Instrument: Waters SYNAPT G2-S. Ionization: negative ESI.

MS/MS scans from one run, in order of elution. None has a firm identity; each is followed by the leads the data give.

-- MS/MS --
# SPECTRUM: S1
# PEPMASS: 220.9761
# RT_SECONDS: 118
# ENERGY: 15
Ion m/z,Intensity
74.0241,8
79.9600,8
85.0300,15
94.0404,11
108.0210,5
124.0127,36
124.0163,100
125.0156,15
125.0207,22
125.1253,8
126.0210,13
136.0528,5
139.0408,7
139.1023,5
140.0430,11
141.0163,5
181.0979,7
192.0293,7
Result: Ion formula probably C6H5O7S-. The call may need more than this one scan.
Peaks:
- 85.0300 C4H5O2-

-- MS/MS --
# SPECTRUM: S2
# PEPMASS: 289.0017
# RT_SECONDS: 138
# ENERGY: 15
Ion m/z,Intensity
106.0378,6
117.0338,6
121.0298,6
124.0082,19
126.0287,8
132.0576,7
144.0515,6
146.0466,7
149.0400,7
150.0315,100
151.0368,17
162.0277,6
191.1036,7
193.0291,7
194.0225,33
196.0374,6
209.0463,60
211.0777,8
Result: Ion formula probably C10H9O8S-.
Peaks:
- 209.0463 C10H9O5- (loss of SO3)
- 121.0298 C7H5O2-
- 117.0338 C8H5O-

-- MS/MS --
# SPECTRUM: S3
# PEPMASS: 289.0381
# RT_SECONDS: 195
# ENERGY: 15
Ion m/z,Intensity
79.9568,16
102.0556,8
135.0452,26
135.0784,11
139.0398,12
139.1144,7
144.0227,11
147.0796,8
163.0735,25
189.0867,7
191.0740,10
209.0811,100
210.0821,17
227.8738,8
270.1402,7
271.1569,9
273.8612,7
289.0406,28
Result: C11H13O7S-; most likely C11H14O7S as [M-H]-. No structure assigned.
Peaks:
- 289.0406 precursor
- 209.0811 C11H13O4- (loss of SO3)
- 139.0398 C7H7O3-
- 135.0452 C8H7O2-

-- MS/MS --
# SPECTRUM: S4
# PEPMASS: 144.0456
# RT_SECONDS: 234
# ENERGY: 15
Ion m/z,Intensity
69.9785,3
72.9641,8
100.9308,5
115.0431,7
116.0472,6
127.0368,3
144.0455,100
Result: Ion formula probably C9H6NO-.

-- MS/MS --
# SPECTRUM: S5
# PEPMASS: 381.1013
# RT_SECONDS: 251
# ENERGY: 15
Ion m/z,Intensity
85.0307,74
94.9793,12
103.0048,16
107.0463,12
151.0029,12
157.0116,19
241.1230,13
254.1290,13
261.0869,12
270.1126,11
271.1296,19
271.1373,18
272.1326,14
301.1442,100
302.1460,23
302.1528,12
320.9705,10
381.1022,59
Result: Mass differences fit SO3 to 301.1442. No confident formula. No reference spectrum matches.

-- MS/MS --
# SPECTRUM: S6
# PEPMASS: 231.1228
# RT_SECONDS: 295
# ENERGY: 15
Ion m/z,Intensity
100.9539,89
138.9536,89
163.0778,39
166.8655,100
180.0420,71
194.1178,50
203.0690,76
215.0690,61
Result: Ion formula probably C11H19O5-. This ion alone may not settle the call. Much of the strong signal is not assigned to this ion.

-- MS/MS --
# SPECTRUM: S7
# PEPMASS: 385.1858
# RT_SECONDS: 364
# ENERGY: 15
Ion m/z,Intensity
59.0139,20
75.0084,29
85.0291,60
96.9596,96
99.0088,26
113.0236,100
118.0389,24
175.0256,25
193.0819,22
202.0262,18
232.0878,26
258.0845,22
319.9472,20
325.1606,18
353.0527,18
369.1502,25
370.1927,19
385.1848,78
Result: Ion formula probably C19H29O8-. Much of the strong signal is not assigned to this ion.

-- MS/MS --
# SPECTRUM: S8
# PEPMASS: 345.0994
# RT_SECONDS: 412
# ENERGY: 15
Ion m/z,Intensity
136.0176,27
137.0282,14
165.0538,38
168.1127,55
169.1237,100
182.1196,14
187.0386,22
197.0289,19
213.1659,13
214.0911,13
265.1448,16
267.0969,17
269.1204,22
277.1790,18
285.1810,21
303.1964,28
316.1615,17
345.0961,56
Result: Mass differences fit SO3 to 265.1448. No confident formula. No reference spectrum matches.

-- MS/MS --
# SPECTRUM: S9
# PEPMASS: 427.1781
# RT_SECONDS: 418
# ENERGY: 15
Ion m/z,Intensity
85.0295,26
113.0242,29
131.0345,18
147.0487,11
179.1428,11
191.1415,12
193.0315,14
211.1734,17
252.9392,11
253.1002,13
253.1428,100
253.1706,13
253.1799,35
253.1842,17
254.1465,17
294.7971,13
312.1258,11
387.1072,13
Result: Tentatively dehydroepiandrosterone sulfate, CC12CCC3C(CC=C4CC(OS(=O)(=O)O)CCC43C)C1CCC2=O (C19H28O5S, [M+CH3COO]-). This ion alone may not settle the call.
Peaks:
- 253.1799 C15H25O3-
- 253.1428 C14H21O4-
- 193.0315 C10H9O2S-
- 179.1428 C12H19O-
- 147.0487 C6H11O2S-
- 131.0345 C5H7O4-
- 113.0242 C5H5O3-
- 85.0295 C4H5O2-

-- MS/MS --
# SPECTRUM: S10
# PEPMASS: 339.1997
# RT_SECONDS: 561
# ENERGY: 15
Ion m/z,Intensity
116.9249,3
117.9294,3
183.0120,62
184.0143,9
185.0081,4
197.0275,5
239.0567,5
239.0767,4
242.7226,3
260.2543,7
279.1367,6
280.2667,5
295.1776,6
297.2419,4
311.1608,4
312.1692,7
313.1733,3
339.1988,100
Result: C19H31O3S-; most likely C19H32O3S as [M-H]-. No structure assigned.
Peaks:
- 339.1988 precursor
- 239.0767 C12H15O3S-
- 197.0275 C9H9O3S-
- 183.0120 C8H7O3S-
Ranked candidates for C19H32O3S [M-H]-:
- 0.19 4-tridecylbenzenesulfonic acid, CCCCCCCCCCCCCc1ccc(S(=O)(=O)O)cc1
- 0.81 something else

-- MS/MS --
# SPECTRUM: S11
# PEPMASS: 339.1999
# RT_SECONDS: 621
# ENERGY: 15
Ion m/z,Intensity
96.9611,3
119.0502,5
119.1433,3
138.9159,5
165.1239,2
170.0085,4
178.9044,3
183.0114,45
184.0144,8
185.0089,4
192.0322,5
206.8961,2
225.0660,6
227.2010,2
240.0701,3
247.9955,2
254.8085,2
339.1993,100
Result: C19H31O3S-; most likely C19H32O3S as [M-H]-. No structure assigned.
Peaks:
- 339.1993 precursor
- 227.2010 C14H27O2-
- 183.0114 C8H7O3S-
- 119.0502 C8H7O-
Ranked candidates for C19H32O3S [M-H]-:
- 0.46 4-tridecylbenzenesulfonic acid, CCCCCCCCCCCCCc1ccc(S(=O)(=O)O)cc1
- 0.54 something else
